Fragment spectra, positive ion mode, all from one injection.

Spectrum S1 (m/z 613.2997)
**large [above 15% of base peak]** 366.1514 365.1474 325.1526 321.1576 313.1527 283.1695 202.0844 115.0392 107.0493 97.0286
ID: Low-mass fragments fit 115.0392 C5H7O3+, 107.0493 C7H7O+, 97.0286 C5H5O2+. Retention 3.4 min.

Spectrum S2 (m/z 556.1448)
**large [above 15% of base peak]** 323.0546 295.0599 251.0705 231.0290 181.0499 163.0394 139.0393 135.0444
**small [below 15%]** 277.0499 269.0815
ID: [M+NH4]+ of C27H22O12; probably O=C(O)C=Cc1ccc(O)c2c1C(C(=O)OC(Cc1ccc(O)c(O)c1)C(=O)O)C(c1ccc(O)c(O)c1)O2 or a near isomer. (p = 0.74). Retention 3.0 min.
Chance of each structure for C27H22O12 [M+NH4]+: Lithospermic acid, O=C(C=Cc1ccc(O)c2c1C(C(=O)O)C(c1ccc(O)c(O)c1)O2)OC(Cc1ccc(O)c(O)c1)C(=O)O: 0.08; O=C(OC(Cc1ccc(O)c(O)c1)C(=O)O)C1=Cc2cc(O)c(O)cc2C(c2ccc(O)c(O)c2)C1C(=O)O: 0.07; O=C(O)C=Cc1ccc(O)c(O)c1C(=Cc1ccc(O)c(O)c1)C(=O)OC(Cc1ccc(O)c(O)c1)C(=O)O: 0.05; O=C(O)C=Cc1ccc(O)c2c1C(C(=O)OC(Cc1ccc(O)c(O)c1)C(=O)O)C(c1ccc(O)c(O)c1)O2: 0.04; O=C(O)C=Cc1cc(O)c2c(c1)C(C(=O)OC(Cc1ccc(O)c(O)c1)C(=O)O)C(c1ccc(O)c(O)c1)O2: 0.03; other: 0.73
Peak assignments: m/z 323.0546 C18H11O6+; m/z 295.0599 C17H11O5+; m/z 277.0499 C17H9O4+; m/z 269.0815 C16H13O4+; m/z 251.0705 C16H11O3+; m/z 231.0290 C12H7O5+; m/z 181.0499 C9H9O4+; m/z 163.0394 C9H7O3+; m/z 139.0393 C7H7O3+; m/z 135.0444 C8H7O2+

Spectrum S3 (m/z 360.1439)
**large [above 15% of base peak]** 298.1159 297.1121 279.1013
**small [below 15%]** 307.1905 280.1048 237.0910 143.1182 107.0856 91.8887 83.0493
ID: Best ion formula, uncertain: C19H22NO6+. This ion alone may not settle the call. (p = 0.54). Retention 3.3 min.
Peak assignments: m/z 297.1121 C18H17O4+; m/z 279.1013 C18H15O3+; m/z 237.0910 C16H13O2+; m/z 107.0856 C8H11+; m/z 83.0493 C5H7O+

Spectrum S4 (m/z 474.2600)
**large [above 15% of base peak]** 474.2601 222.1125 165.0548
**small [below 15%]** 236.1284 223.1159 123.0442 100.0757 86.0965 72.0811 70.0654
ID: Likely Di-dihydrocaffeoyl spermidine, O=C(CCc1ccc(O)c(O)c1)NCCCCNCCCNC(=O)CCc1ccc(O)c(O)c1 (C25H35N3O6, [M+H]+). Class: Phenols. (p = 0.81). Retention 2.3 min.
Chance of each structure for C25H35N3O6 [M+H]+: Di-dihydrocaffeoyl spermidine, O=C(CCc1ccc(O)c(O)c1)NCCCCNCCCNC(=O)CCc1ccc(O)c(O)c1: 0.81; NCCCCN(CCCNC(=O)CCc1ccc(O)c(O)c1)C(=O)CCc1ccc(O)c(O)c1: 0.06; NCCCNCCCCN(C(=O)CCc1ccc(O)c(O)c1)C(=O)CCc1ccc(O)c(O)c1: 0.03; NCCCN(CCCCNC(=O)CCc1ccc(O)c(O)c1)C(=O)CCc1ccc(O)c(O)c1: 0.03; other: 0.07
Peak assignments: m/z 474.2601 precursor; m/z 236.1284 C13H18NO3+ from *CCCCNC(=O)CCc1ccc(O)c(O)c1; m/z 222.1125 C12H16NO3+ from *CCCNC(=O)CCc1ccc(O)c(O)c1; m/z 165.0548 C9H9O3+ from *C(=O)CCc1ccc(O)c(O)c1; m/z 123.0442 C7H7O2+ from *Cc1ccc(O)c(O)c1; m/z 86.0965 C5H12N+; m/z 72.0811 C4H10N+

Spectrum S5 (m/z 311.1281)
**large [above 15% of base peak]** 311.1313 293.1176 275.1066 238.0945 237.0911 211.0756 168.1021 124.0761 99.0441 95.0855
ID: Likely formula C19H18O4 ([M+H]+, ion C19H19O4+). (p = 0.71). Retention 3.0 min.
Chance of each structure for C19H18O4 [M+H]+: O=C1C=CCCc2ccc(O)c(c2)-c2cc(ccc2O)CC1O: 0.04; O=C1Cc2ccc(O)c(c2)-c2cc(ccc2O)CCCC2OC12: 0.04; O=C1CCc2ccc(O)c(c2)-c2cc(ccc2O)CCC2OC12: 0.04; O=C1C=CC(O)Cc2ccc(O)c(c2)-c2cc(ccc2O)CC1: 0.03; other: 0.85
Peak assignments: m/z 311.1313 precursor; m/z 293.1176 C19H17O3+; m/z 275.1066 C19H15O2+; m/z 237.0911 C16H13O2+; m/z 211.0756 C14H11O2+; m/z 99.0441 C5H7O2+; m/z 95.0855 C7H11+

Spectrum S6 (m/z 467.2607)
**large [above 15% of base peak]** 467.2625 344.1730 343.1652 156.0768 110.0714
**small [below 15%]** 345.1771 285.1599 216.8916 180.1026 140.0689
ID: Ranked ion formulas (unconfirmed): C21H35N6O6+ (score 0.52, explains 60%). Top candidate: [M+H]+ of C21H34N6O6. Assuming C21H35N6O6+: main product ions: 343.1652 C19H23N2O4+, 285.1599 C17H21N2O2+, 156.0768 C6H10N3O2+, 110.0714 C5H8N3+. Retention 3.2 min.

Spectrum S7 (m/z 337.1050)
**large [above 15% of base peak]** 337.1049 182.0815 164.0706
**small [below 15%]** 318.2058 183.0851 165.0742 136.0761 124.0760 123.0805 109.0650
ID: Best ion formula, uncertain: C15H22KO6+. This ion alone may not settle the call. Much of the strong signal is not assigned to this ion. Retention 3.0 min.

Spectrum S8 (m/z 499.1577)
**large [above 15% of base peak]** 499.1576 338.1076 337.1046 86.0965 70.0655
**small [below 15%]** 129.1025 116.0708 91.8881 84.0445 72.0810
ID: Losses from the precursor: C6H10O5 to 337.1046. Low-mass fragments fit 129.1025 C6H13N2O+, 116.0708 C5H10NO2+, 86.0965 C5H12N+, 84.0445 C4H6NO+, 72.0810 C4H10N+, 70.0655 C4H8N+. Possible markers: 86.0965 (leucine or isoleucine immonium), 70.0655 (proline immonium). Retention 2.6 min.
